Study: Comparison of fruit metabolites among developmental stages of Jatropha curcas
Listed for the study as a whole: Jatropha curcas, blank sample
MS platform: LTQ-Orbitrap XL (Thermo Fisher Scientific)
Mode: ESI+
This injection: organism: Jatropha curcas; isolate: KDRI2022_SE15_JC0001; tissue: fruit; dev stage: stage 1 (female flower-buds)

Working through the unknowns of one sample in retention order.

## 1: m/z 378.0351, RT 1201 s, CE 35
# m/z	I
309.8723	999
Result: Reads as inorganic or metal-containing ion. A better scan would help confirm this. Estimated probability 0.78.

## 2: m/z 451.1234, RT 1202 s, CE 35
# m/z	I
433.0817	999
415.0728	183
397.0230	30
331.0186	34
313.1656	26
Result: Best ion formula, uncertain: C21H23O11+. A better scan would help confirm this. Some main peaks are unassigned, so the spectrum may be mixed.

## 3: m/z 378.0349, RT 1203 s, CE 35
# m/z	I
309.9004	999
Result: Reads as inorganic or metal-containing ion. A better scan would help confirm this. Estimated probability 0.78.

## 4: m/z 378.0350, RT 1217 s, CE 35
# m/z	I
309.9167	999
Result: Reads as inorganic or metal-containing ion. A better scan would help confirm this. Estimated probability 0.78.

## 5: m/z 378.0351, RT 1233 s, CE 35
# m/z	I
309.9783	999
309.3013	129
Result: Reads as inorganic or metal-containing ion. A better scan would help confirm this. Estimated probability 0.78.

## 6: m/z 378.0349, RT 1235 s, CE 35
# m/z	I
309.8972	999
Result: Reads as inorganic or metal-containing ion. A better scan would help confirm this. Estimated probability 0.78.

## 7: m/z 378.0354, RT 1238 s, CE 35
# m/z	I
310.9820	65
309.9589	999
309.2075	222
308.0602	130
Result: Reads as inorganic or metal-containing ion. A better scan would help confirm this. Estimated probability 0.78.

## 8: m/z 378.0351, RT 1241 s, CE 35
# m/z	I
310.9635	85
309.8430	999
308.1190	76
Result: Reads as inorganic or metal-containing ion. A better scan would help confirm this. Estimated probability 0.78.

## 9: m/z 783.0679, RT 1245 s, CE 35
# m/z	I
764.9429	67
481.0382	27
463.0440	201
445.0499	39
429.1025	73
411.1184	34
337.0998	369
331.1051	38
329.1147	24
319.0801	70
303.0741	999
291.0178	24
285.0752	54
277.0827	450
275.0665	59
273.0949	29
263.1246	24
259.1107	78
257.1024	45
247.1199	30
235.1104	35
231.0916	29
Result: Best ion formula, uncertain: C34H23O22+. A better scan would help confirm this. Some main peaks are unassigned, so the spectrum may be mixed.

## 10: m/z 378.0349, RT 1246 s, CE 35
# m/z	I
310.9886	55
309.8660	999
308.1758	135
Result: Reads as inorganic or metal-containing ion. Estimated probability 0.80.

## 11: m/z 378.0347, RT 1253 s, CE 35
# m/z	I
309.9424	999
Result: Reads as inorganic or metal-containing ion. A better scan would help confirm this. Estimated probability 0.78.

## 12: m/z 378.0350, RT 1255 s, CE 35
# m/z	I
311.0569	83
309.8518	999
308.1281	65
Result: Reads as inorganic or metal-containing ion. A better scan would help confirm this. Estimated probability 0.78.

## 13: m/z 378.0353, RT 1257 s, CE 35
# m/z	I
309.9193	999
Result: Reads as inorganic or metal-containing ion. A better scan would help confirm this. Estimated probability 0.78.

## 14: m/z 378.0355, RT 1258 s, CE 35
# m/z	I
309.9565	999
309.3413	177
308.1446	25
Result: Reads as inorganic or metal-containing ion. A better scan would help confirm this. Estimated probability 0.78.

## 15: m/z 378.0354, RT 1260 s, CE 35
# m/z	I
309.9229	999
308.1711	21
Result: Reads as inorganic or metal-containing ion. A better scan would help confirm this. Estimated probability 0.78.

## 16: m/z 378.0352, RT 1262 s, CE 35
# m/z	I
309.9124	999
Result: Reads as inorganic or metal-containing ion. A better scan would help confirm this. Estimated probability 0.78.

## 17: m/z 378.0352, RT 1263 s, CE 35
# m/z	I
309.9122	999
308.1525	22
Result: Reads as inorganic or metal-containing ion. A better scan would help confirm this. Estimated probability 0.78.

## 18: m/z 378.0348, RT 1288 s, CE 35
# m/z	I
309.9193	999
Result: Reads as inorganic or metal-containing ion. A better scan would help confirm this. Estimated probability 0.78.

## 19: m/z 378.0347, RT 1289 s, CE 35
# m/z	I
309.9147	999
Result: Reads as inorganic or metal-containing ion. A better scan would help confirm this. Estimated probability 0.78.

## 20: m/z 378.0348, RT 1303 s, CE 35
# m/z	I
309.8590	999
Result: Reads as inorganic or metal-containing ion. A better scan would help confirm this. Estimated probability 0.78.

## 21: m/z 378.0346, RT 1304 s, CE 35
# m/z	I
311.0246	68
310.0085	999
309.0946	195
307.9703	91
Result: Reads as inorganic or metal-containing ion. A better scan would help confirm this. Estimated probability 0.78.

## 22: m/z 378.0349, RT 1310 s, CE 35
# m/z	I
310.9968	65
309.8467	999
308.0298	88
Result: Reads as inorganic or metal-containing ion. A better scan would help confirm this. Estimated probability 0.78.
